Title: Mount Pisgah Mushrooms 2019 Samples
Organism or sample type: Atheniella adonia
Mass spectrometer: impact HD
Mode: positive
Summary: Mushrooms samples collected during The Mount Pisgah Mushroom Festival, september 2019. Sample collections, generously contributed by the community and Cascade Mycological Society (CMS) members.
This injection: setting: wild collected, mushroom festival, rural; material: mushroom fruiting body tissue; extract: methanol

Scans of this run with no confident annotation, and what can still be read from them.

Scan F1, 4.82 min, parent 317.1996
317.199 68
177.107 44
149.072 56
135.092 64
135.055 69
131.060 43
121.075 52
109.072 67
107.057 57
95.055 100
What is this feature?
By mass alone: 135.092 C8H11N2+, 131.060 C8H7N2+.

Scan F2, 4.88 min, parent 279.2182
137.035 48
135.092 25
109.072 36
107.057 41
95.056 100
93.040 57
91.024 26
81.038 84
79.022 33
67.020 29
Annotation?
By mass alone: 135.092 C8H11N2+.

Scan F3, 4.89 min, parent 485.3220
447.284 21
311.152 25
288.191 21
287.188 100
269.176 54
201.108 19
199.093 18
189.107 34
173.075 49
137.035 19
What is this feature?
Not annotated.

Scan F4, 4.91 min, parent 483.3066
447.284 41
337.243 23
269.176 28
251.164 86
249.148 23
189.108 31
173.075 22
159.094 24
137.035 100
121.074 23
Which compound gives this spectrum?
Neutral losses: 2 H2O to 447.284.

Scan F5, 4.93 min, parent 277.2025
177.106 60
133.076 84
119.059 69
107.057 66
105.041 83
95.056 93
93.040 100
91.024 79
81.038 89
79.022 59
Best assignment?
By mass alone: 133.076 C8H9N2+.

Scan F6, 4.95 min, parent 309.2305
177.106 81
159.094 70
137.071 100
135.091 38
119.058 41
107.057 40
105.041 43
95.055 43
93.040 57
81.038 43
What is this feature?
By mass alone: 137.071 C7H9N2O+, 135.091 C8H11N2+.

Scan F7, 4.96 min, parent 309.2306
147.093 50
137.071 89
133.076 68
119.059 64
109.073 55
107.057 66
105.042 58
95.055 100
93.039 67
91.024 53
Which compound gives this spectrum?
By mass alone: 133.076 C8H9N2+.

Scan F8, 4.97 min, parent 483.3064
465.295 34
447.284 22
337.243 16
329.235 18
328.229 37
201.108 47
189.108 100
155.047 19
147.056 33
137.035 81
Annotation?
Neutral losses: H2O to 465.295, 2 H2O to 447.284.

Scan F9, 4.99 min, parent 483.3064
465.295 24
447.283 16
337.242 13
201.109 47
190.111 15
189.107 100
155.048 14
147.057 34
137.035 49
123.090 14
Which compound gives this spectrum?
Neutral losses: H2O to 465.295, 2 H2O to 447.283.

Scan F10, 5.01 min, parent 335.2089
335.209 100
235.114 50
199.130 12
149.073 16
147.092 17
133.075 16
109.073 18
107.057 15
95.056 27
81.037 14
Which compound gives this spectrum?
By mass alone: 147.092 C9H11N2+.

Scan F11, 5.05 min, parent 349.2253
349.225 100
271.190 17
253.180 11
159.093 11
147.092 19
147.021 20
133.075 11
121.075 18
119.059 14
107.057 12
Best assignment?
By mass alone: 147.092 C9H11N2+.

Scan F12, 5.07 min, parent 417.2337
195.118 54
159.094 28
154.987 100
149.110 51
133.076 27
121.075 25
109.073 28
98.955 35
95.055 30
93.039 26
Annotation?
By mass alone: 133.076 C8H9N2+.

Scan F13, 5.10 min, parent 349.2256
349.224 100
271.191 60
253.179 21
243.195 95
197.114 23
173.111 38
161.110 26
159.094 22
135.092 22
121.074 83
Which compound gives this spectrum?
Unassigned.

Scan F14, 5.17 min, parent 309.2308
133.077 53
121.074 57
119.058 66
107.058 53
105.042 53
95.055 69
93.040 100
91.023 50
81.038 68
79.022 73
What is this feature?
Unassigned.

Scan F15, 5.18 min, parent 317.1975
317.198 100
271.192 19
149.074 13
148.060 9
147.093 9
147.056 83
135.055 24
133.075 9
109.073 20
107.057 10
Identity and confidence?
Neutral losses: CH2O2 to 271.192.

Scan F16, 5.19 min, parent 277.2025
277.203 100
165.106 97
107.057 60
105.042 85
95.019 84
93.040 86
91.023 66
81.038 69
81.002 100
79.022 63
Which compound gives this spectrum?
Unassigned.

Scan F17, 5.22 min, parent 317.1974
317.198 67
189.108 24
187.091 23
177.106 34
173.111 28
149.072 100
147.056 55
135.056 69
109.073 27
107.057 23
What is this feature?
Unknown.

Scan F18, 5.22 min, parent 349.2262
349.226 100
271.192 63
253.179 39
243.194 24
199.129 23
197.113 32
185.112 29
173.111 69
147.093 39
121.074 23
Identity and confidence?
Unknown.

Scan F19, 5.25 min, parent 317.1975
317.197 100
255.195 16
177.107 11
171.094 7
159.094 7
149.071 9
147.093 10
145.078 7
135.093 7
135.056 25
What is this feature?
No annotation.

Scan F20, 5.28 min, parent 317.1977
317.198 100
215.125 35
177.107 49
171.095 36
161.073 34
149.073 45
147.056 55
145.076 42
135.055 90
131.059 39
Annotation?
Unknown.

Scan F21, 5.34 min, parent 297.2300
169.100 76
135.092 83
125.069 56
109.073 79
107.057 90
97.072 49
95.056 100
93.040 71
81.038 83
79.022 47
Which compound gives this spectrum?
By mass alone: 135.092 C8H11N2+.

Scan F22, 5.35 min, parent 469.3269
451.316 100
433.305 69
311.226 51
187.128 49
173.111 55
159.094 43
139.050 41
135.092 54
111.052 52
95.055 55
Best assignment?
Neutral losses: H2O to 451.316, 2 H2O to 433.305. By mass alone: 139.050 C6H7N2O2+, 135.092 C8H11N2+.

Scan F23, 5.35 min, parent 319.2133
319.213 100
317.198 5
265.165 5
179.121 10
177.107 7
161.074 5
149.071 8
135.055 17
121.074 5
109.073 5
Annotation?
No confident match or formula.

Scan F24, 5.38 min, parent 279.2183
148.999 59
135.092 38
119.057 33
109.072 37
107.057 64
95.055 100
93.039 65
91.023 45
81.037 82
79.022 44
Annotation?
By mass alone: 135.092 C8H11N2+.

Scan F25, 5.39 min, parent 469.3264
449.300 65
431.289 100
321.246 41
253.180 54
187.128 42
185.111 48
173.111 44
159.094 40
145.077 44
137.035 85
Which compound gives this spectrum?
Unknown.

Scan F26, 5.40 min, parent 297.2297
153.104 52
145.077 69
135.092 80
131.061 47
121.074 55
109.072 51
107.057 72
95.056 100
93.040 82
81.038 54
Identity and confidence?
By mass alone: 135.092 C8H11N2+.

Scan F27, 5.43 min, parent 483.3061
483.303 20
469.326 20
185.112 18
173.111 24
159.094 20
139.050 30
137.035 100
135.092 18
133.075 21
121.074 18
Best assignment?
By mass alone: 139.050 C6H7N2O2+, 135.092 C8H11N2+, 133.075 C8H9N2+.

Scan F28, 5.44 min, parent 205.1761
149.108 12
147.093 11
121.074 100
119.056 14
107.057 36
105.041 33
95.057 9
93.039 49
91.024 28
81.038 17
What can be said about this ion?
No confident match or formula.

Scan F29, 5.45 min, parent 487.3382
469.326 39 C25H45N2O6+ loss of H2O
451.316 58 C25H43N2O5+ loss of 2 H2O
441.331 23 C24H45N2O5+ loss of CH2O2
433.305 27 C25H41N2O4+ loss of 3 H2O
255.196 23 C15H27O3+
173.111 31
159.094 23
139.051 100 C6H7N2O2+
135.092 23 C8H11N2+
121.075 22
Best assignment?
Best ion formula, uncertain: C25H47N2O7+. Estimated probability 0.57.

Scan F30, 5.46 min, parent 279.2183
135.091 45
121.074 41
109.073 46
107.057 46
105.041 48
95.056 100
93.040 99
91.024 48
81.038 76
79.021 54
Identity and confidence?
By mass alone: 135.091 C8H11N2+.

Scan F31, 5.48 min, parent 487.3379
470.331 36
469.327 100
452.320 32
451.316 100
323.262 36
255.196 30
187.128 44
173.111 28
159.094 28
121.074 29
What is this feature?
Neutral losses: H2O to 469.327, 2 H2O to 451.316.

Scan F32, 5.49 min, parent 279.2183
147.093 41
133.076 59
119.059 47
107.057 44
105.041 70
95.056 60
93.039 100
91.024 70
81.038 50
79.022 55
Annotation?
By mass alone: 133.076 C8H9N2+.

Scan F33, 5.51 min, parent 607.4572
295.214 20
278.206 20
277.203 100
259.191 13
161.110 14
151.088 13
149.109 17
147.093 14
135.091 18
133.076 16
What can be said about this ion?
By mass alone: 135.091 C8H11N2+, 133.076 C8H9N2+.

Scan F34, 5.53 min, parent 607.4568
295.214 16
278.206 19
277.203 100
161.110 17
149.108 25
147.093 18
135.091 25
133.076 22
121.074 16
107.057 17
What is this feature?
By mass alone: 135.091 C8H11N2+, 133.076 C8H9N2+.
